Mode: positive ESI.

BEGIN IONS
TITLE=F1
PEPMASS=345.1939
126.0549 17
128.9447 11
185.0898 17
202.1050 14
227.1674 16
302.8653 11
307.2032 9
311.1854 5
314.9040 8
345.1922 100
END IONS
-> Ion formula probably C15H30NaO7+. Another ion of the same compound would help confirm this. Eluted at 3.6 min.

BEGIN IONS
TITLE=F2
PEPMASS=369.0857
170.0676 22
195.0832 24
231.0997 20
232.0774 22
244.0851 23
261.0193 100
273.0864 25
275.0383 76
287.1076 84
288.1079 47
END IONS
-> Unknown. Eluted at 3.6 min.

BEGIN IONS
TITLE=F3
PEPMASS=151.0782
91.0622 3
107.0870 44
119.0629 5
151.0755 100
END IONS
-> Ion C9H11O2+, likely [M+H]+ of C9H10O2; structure open. This scan alone may not settle the call. Eluted at 3.8 min.
Assigned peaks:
  107.0870: C8H11+ (CO2 lost)
  151.0755: C9H11O2+ precursor
Ranked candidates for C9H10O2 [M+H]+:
  Hydrocinnamic acid, O=C(O)CCc1ccccc1: 0.21
  3,5-dimethylbenzoic acid, Cc1cc(C)cc(C(=O)O)c1: 0.06
  2,4-dimethylbenzoic acid, Cc1ccc(C(=O)O)c(C)c1: 0.03
  none of these: 0.70

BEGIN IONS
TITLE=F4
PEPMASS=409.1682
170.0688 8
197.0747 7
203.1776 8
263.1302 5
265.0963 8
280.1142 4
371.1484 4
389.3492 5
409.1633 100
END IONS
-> Ion formula C22H26NaO6+; adduct and structure open. Another ion of the same compound would help confirm this. Eluted at 4.6 min.

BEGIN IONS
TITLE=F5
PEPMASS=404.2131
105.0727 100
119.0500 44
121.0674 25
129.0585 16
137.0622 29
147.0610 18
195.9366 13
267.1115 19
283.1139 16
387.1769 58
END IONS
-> Ion formula C22H30NO6+; adduct and structure open. This scan alone may not settle the call. Much of the strong signal is not assigned to this ion. Eluted at 4.7 min.

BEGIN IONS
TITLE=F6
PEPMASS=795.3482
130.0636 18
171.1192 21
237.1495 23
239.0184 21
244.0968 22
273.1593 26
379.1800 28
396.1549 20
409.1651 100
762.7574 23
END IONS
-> Ion C44H52NaO12+, likely [2M+Na]+ of C22H26O6; structure open. Another ion of the same compound would help confirm this. Eluted at 4.7 min.
Assigned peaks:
  171.1192: C13H15+
  379.1800: C20H27O7+

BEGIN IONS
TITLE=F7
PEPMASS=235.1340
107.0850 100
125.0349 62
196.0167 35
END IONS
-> Ion formula probably C12H20NaO3+. Another ion of the same compound would help confirm this. Eluted at 4.7 min.

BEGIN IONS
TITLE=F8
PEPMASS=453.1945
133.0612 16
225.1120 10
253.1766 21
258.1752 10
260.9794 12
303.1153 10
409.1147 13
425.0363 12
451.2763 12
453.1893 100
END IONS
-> Ion formula probably C24H30NaO7+. Another ion of the same compound would help confirm this. Eluted at 4.9 min.

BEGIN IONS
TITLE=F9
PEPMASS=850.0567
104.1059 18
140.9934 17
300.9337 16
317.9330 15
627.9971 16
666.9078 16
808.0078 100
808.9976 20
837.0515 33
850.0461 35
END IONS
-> Precursor loses C3H6 to 808.0078. By mass alone: 104.1059 C5H14NO+. Commonly read as 104.1059 (choline), though other structures fit. Eluted at 5.6 min.

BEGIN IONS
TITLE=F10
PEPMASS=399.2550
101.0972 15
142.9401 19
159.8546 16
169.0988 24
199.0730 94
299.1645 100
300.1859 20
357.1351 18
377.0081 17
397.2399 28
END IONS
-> Tentatively Tri(butoxyethyl)phosphate, CCCCOCCOP(=O)(OCCOCCCC)OCCOCCCC or a related isomer (C18H39O7P, [M+H]+). Class: Organic phosphoric acids and derivatives. Eluted at 5.9 min.
Assigned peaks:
  101.0972: C6H13O+
  169.0988: C6H18O3P+
  199.0730: C6H16O5P+
  299.1645: C12H28O6P+
Ranked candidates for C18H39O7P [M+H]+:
  Tri(butoxyethyl)phosphate, CCCCOCCOP(=O)(OCCOCCCC)OCCOCCCC: 0.68
  tris[1-(2-methylpropoxy)ethyl] phosphate, CC(C)COC(C)OP(=O)(OC(C)OCC(C)C)OC(C)OCC(C)C: 0.06
  none of these: 0.26

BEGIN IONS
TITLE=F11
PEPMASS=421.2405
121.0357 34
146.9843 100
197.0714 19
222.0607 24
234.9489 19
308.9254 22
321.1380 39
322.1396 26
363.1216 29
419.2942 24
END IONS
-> Ion formula probably C18H39NaO7P+. Another ion of the same compound would help confirm this. Eluted at 5.9 min.

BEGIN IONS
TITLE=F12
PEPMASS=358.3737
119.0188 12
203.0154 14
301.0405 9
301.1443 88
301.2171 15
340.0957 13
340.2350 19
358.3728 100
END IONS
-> Ion formula probably C22H48NO2+. This scan alone may not settle the call. Much of the strong signal is not assigned to this ion. Eluted at 6.1 min.

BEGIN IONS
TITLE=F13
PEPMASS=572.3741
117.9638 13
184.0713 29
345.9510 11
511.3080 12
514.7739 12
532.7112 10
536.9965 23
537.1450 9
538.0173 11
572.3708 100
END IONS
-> Ion formula C30H55NO7P+; adduct and structure open. This scan alone may not settle the call. Eluted at 6.3 min.

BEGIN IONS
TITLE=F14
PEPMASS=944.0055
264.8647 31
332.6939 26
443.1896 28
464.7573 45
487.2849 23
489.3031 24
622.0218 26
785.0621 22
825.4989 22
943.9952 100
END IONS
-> Unknown. Eluted at 6.7 min.

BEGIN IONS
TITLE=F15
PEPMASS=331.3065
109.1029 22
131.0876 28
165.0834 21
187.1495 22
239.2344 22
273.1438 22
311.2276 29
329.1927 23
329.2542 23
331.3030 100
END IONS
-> By mass alone: 109.1029 C8H13+. Eluted at 6.9 min.

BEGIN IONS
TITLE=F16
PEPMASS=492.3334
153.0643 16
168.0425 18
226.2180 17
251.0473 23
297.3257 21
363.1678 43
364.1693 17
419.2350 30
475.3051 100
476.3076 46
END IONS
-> Precursor loses NH3 to 475.3051. Ranked ion formulas (unconfirmed): C23H46N3O8+, score 0.13. Eluted at 7.5 min.

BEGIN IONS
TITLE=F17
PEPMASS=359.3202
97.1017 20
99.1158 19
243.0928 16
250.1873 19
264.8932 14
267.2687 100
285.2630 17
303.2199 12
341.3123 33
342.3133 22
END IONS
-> Tentatively the lipid MG 18:0 (C21H42O4, [M+H]+). Eluted at 7.6 min.
Assigned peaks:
  97.1017: C7H13+
  99.1158: C7H15+
  267.2687: C18H35O+ (C3H8O3 lost)

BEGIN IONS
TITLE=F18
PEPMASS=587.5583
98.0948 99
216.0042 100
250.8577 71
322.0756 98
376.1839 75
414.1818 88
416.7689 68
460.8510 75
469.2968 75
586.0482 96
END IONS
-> Ion formula C36H72N2NaO2+; adduct and structure open. Another ion of the same compound would help confirm this. Much of the strong signal is not assigned to this ion. Eluted at 9.8 min.

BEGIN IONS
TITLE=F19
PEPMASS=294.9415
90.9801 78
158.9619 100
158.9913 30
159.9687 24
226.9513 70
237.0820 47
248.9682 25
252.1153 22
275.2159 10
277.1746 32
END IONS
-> Likely salt cluster ion: C4O4F6Na3+. Eluted at 9.9 min.

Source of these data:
Source: Homo sapiens
MS platform: maXis
Study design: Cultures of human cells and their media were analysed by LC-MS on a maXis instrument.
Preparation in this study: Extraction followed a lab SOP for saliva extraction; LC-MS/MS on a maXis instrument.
Material: cell culture
Method: maXis
Dataset: Human cell cultures
MassIVE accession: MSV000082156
